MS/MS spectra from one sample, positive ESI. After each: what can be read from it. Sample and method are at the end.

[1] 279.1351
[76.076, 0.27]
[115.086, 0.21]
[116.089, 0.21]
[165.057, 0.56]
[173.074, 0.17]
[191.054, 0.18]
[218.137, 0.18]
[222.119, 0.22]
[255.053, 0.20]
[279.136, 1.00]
Ion formula probably C14H19N2O4+. Another ion of the same compound would help confirm this. RT = 2.8 min

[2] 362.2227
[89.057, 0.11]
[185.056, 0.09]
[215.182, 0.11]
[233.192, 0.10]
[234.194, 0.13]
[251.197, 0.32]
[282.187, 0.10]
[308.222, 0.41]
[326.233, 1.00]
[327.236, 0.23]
Unassigned. RT = 3.2 min

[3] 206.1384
[99.046, 0.08] = C5H7O2+
[102.054, 0.15] = C4H8NO2+
[111.044, 0.08] = C6H7O2+ (loss of C3H13NO2)
[131.087, 0.06]
[170.116, 0.05] = C9H16NO2+ (loss of 2 H2O)
[179.034, 0.02]
[206.138, 1.00] = C9H20NO4+ (precursor)
Tentatively Dexpanthenol, CC(C)(CO)C(O)C(=O)NCCCO (C9H19NO4, [M+H]+). RT = 3.4 min.
Ranked candidates for C9H19NO4 [M+H]+: Dexpanthenol, CC(C)(CO)C(O)C(=O)NCCCO (0.53); none of these (0.47)

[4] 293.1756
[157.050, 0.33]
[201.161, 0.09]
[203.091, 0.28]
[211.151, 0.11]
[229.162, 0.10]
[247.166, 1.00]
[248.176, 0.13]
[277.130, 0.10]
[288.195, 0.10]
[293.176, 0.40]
Ion formula probably C17H25O4+. RT = 3.8 min

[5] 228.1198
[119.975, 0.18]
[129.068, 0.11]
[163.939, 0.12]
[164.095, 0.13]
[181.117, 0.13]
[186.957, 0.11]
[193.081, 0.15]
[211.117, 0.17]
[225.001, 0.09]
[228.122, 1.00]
Composition C9H19NNaO4+; not identified further. Another ion of the same compound would help confirm this. RT = 3.3 min

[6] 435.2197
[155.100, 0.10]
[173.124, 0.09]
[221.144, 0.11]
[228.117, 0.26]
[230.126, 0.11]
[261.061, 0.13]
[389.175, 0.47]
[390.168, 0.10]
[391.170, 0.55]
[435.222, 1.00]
Mass differences fit C2H6O to 389.175. RT = 3.9 min

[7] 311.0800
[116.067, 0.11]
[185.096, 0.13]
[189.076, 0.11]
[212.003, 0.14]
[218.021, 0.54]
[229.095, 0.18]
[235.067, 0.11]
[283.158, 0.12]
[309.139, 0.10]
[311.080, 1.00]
Formula candidates: C12H15N4O4S+, score 0.26. RT = 3.2 min

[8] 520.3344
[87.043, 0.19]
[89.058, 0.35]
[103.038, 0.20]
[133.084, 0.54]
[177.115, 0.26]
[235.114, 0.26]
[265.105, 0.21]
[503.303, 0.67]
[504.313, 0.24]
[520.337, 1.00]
Ion formula probably C22H50NO12+. RT = 2.8 min

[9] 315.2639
[79.053, 0.08] = C6H7+
[118.087, 0.08] = C5H12NO2+
[159.074, 0.08]
[186.090, 0.07]
[212.200, 1.00] = C13H26NO+
[213.204, 0.13]
[275.152, 0.09]
[289.142, 0.07]
[299.154, 0.06]
[315.268, 0.17]
Ion formula probably C17H35N2O3+. RT = 4.0 min.
Ranked candidates: 2-[3-(decanoylamino)propyl-dimethylazaniumyl]acetate, CCCCCCCCCC(=O)NCCC[N+](C)(C)CC(=O)[O-] as [M+H]+ (0.30); carboxymethyl-[3-(decanoylamino)propyl]-dimethylazanium, CCCCCCCCCC(=O)NCCC[N+](C)(C)CC(=O)O as [M]+ (0.05); none of these (0.65)

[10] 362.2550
[107.086, 0.08] = C8H11+
[214.147, 0.08]
[233.201, 0.07]
[251.200, 0.08] = C16H27O2+
[308.227, 0.21]
[309.229, 0.11] = C15H33O6+ (loss of C3H3N)
[326.233, 1.00] = C18H32NO4+ (loss of 2 H2O)
[327.240, 0.35]
[344.243, 0.18] = C18H34NO5+ (loss of H2O)
[360.243, 0.09]
Likely formula C18H35NO6 ([M+H]+, ion C18H36NO6+). Class: Carboxylic acids and derivatives. A better scan would help confirm this. RT = 3.4 min.
Ranked candidates for C18H35NO6 [M+H]+: O=C(O)CNC(=O)CCCCCCCC(O)C(O)CCCCCCO (in silico) (0.15); none of these (0.85)

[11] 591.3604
[89.059, 0.15] = C4H9O2+ from *CCOCCO
[131.076, 0.03]
[133.085, 0.34] = C6H13O3+ from *CCOCCOCCO
[177.112, 0.28] = C8H17O4+ from *CCOCCOCCOCCO
[221.135, 0.16] = C17H17+
[265.164, 0.09] = C12H25O6+ from *CCOCCOCCOCCOCCOCCO
[309.191, 0.08] = C14H29O7+ from *CCOCCOCCOCCOCCOCCOCCO
[353.219, 0.05] = C16H33O8+ from *CCOCCOCCOCCOCCOCCOCCOCCO
[397.246, 0.07] = C18H37O9+ from *CCOCCOCCOCCOCCOCCOCCOCCOCCO
[591.359, 1.00] = C26H55O14+ (precursor)
Likely HO-PEG13-OH, OCCOCCOCCOCCOCCOCCOCCOCCOCCOCCOCCOCCOCCO (C26H54O14, [M+H]+). Class: Organooxygen compounds. RT = 2.9 min.
Ranked candidates for C26H54O14 [M+H]+: HO-PEG13-OH, OCCOCCOCCOCCOCCOCCOCCOCCOCCOCCOCCOCCOCCO (0.88); none of these (0.12)

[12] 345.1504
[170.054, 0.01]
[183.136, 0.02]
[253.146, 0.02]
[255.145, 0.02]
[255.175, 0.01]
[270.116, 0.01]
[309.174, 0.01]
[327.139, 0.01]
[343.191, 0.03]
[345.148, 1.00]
Mass differences fit H2O to 327.139, HCl to 309.174, C2H5NO2 to 270.116. RT = 3.5 min

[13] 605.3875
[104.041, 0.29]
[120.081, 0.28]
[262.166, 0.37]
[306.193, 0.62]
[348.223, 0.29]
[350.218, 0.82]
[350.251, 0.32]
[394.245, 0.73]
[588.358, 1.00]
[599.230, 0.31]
Ion formula probably C26H57N2O13+. Another ion of the same compound would help confirm this. RT = 2.9 min

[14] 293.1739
[139.116, 0.07]
[149.134, 0.07] = C11H17+
[201.164, 0.13] = C15H21+ (loss of C2H4O4)
[215.139, 0.08]
[229.157, 0.26] = C16H21O+ (loss of CH2O2 + H2O)
[247.170, 1.00] = C16H23O2+ (loss of CH2O2)
[247.224, 0.08]
[248.175, 0.35]
[270.115, 0.07]
[293.174, 0.54] = C17H25O4+ (precursor)
Likely formula C17H24O4 ([M+H]+, ion C17H25O4+). RT = 3.9 min

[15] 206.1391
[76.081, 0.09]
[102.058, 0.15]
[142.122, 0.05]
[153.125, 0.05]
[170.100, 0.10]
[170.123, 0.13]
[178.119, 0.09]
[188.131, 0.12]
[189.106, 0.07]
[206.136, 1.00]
Likely formula C9H19NO4 ([M+H]+, ion C9H20NO4+). RT = 3.4 min

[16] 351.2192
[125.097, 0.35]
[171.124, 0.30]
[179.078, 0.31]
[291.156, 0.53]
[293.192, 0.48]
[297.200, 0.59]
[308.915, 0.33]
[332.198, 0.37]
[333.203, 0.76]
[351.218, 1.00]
Composition C20H31O5+; not identified further. A better scan would help confirm this. Much of the strong signal is not assigned to this ion. RT = 3.7 min

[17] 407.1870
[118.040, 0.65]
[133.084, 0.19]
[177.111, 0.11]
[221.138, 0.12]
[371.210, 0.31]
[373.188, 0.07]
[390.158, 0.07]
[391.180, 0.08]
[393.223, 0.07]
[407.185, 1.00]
Mass differences fit NH3 to 390.158, HCl to 371.210. RT = 3.6 min

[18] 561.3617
[103.040, 0.21] = C4H7O3+
[201.118, 0.24]
[218.139, 0.27] = C10H20NO4+
[228.060, 0.20]
[262.163, 0.27] = C12H24NO5+
[306.192, 0.58] = C14H28NO6+
[350.220, 0.83]
[394.238, 0.44]
[544.332, 1.00] = C24H50NO12+ (loss of NH3)
[545.340, 0.55]
Ion formula probably C24H53N2O12+. A better scan would help confirm this. RT = 2.8 min

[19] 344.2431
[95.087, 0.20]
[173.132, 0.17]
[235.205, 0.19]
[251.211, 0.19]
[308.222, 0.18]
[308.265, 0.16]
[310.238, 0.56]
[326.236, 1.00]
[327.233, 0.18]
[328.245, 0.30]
Ion formula probably C18H34NO5+. RT = 3.8 min

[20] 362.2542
[151.082, 0.20]
[172.049, 0.17]
[173.083, 0.27]
[308.216, 0.17]
[326.234, 1.00] = C18H32NO4+ (loss of 2 H2O)
[327.237, 0.23]
[344.242, 0.24] = C18H34NO5+ (loss of H2O)
[345.155, 0.32]
[354.668, 0.25]
[362.249, 0.25] = C18H36NO6+ (precursor)
Likely formula C18H35NO6 ([M+H]+, ion C18H36NO6+). Class: Carboxylic acids and derivatives. A better scan would help confirm this. RT = 3.3 min.
Ranked candidates for C18H35NO6 [M+H]+: O=C(O)CNC(=O)CCCCCCCC(O)C(O)CCCCCCO (in silico) (0.17); none of these (0.83)

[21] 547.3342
[89.059, 0.16] = C4H9O2+
[133.086, 0.34] = C6H13O3+
[175.096, 0.10] = C8H15O4+
[177.111, 0.33] = C8H17O4+
[221.138, 0.18] = C10H21O5+
[307.172, 0.09]
[397.252, 0.10]
[459.281, 0.10] = C20H43O11+ (loss of C4H8O2)
[531.305, 0.09] = C23H47O13+ (loss of CH4)
[547.334, 1.00] = C24H51O13+ (precursor)
Tentatively dodecaethylene glycol, OCCOCCOCCOCCOCCOCCOCCOCCOCCOCCOCCOCCO (C24H50O13, [M+H]+). Class: Organooxygen compounds. RT = 2.9 min.
Ranked candidates for C24H50O13 [M+H]+: dodecaethylene glycol, OCCOCCOCCOCCOCCOCCOCCOCCOCCOCCOCCOCCO (0.55); OCCOCCOCCOCCOCCOCCCCOCCOCCOCCOCCOCCOO (0.12); COC(COCCOCCOCCOCCOCCOCCOCCOCCOCCOCCO)OC (0.05); none of these (0.28)

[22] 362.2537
[132.083, 0.13]
[214.205, 0.11]
[218.174, 0.12] = C11H24NO3+
[251.203, 0.25] = C16H27O2+
[270.213, 0.13]
[326.230, 1.00] = C18H32NO4+ (loss of 2 H2O)
[327.239, 0.17]
[344.252, 0.14]
[352.705, 0.13]
[360.245, 0.11]
Ion formula probably C18H36NO6+. RT = 3.4 min

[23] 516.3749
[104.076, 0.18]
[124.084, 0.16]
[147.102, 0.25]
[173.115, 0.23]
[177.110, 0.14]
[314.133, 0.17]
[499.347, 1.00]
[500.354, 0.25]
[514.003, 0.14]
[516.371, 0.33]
Mass differences fit NH3 to 499.347. RT = 3.9 min

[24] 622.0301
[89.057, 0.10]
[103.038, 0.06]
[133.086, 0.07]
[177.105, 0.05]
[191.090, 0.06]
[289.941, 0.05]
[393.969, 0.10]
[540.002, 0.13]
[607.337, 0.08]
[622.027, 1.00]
By mass alone: 103.038 C4H7O3+. RT = 3.6 min

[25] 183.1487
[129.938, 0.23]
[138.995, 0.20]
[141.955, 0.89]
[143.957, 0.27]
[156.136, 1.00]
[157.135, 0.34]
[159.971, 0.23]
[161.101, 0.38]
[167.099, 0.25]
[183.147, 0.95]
Composition C10H19N2O+; not identified further. A better scan would help confirm this. Much of the strong signal is not assigned to this ion. RT = 3.4 min

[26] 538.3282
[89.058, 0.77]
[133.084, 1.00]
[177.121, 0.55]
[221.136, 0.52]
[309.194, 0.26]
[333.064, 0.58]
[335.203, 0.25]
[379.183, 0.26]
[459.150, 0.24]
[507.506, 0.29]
By mass alone: 89.058 C4H9O2+. RT = 3.5 min

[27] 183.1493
[96.974, 0.02]
[141.957, 0.10]
[142.006, 0.02]
[152.060, 0.02]
[156.138, 1.00] = C9H18NO+ (loss of HCN)
[157.140, 0.09]
[158.144, 0.02]
[159.966, 0.05]
[165.113, 0.03]
[183.148, 0.73] = C10H19N2O+ (precursor)
Likely formula C10H18N2O ([M+H]+, ion C10H19N2O+). A better scan would help confirm this. RT = 3.3 min

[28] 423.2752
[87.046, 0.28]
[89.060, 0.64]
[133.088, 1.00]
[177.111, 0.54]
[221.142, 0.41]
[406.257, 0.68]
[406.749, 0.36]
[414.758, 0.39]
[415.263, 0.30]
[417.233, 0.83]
By mass alone: 89.060 C4H9O2+, 87.046 C4H7O2+. RT = 3.2 min

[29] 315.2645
[212.200, 1.00] = C13H26NO+
[213.202, 0.15]
[315.264, 0.22] = C17H35N2O3+ (precursor)
Tentatively 2-[3-(decanoylamino)propyl-dimethylazaniumyl]acetate, CCCCCCCCCC(=O)NCCC[N+](C)(C)CC(=O)[O-] (C17H34N2O3, [M+H]+). RT = 4.0 min.
Ranked candidates for C17H34N2O3 [M+H]+: 2-[3-(decanoylamino)propyl-dimethylazaniumyl]acetate, CCCCCCCCCC(=O)NCCC[N+](C)(C)CC(=O)[O-] (0.53); none of these (0.47)

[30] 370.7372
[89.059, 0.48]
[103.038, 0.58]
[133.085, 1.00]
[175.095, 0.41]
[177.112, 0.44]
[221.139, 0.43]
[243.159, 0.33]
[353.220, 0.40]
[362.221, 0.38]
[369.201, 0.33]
By mass alone: 103.038 C4H7O3+, 89.059 C4H9O2+. RT = 3.2 min

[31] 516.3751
[89.060, 0.27] = C4H9O2+
[102.069, 0.25]
[177.110, 0.25] = C8H17O4+
[213.093, 0.23] = C14H13O2+
[221.142, 0.22]
[224.125, 0.22]
[287.687, 0.32]
[499.347, 0.53] = C24H51O10+ (loss of NH3)
[500.342, 0.34] = C23H50NO10+ (loss of CH4)
[516.380, 1.00] = C24H54NO10+ (precursor)
Ion formula probably C24H54NO10+. This spectrum alone may not be enough to confirm it. RT = 3.9 min

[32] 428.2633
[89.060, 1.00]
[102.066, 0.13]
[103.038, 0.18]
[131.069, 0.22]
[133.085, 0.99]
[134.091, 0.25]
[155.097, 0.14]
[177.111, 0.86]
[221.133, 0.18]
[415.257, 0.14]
By mass alone: 103.038 C4H7O3+, 89.060 C4H9O2+. RT = 3.3 min

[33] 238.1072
[120.080, 0.83] = C8H10N+
[121.085, 0.08]
[166.084, 0.06] = C9H12NO2+ (loss of C3H4O2)
[167.068, 0.06]
[167.088, 0.05]
[172.073, 0.05]
[177.109, 0.06]
[192.101, 1.00] = C11H14NO2+ (loss of CH2O2)
[220.100, 0.05]
[238.105, 0.21] = C12H16NO4+ (precursor)
Tentatively N-lactoyl-phenylalanine, CC(O)C(=O)NC(Cc1ccccc1)C(=O)O (C12H15NO4, [M+H]+). Class: Carboxylic acids and derivatives. RT = 2.8 min.
Ranked candidates for C12H15NO4 [M+H]+: N-lactoyl-phenylalanine, CC(O)C(=O)NC(Cc1ccccc1)C(=O)O (0.60); 3-hydroxypropionyl phenylalanine, O=C(CCO)NC(Cc1ccccc1)C(=O)O (0.07); none of these (0.33)

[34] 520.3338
[89.059, 0.07] = C4H9O2+ from *CCOCCO
[133.085, 0.14] = C6H13O3+ from *CCOCCOCCO
[177.110, 0.12] = C8H17O4+ from *CCOCCOCCOCCO
[221.138, 0.04] = C10H21O5+ from *CCOCCOCCOCCOCCO
[265.167, 0.02]
[353.217, 0.02]
[503.305, 0.69] = C22H47O12+ (loss of NH3)
[504.309, 0.17]
[505.313, 0.03]
[520.332, 1.00] = C22H50NO12+ (precursor)
Likely undecaethylene glycol, OCCOCCOCCOCCOCCOCCOCCOCCOCCOCCOCCO (C22H46O12, [M+NH4]+). Class: Organooxygen compounds. RT = 2.8 min.
Ranked candidates for C22H46O12 [M+NH4]+: undecaethylene glycol, OCCOCCOCCOCCOCCOCCOCCOCCOCCOCCOCCO (0.86); none of these (0.14)

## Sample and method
Organism or sample type: Homo sapiens
Acquired on: maXis
Preparation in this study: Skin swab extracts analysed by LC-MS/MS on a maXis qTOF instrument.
Material: skin swab extract
Data set: skin swabs
Tags: skin swabs, lesions
Repository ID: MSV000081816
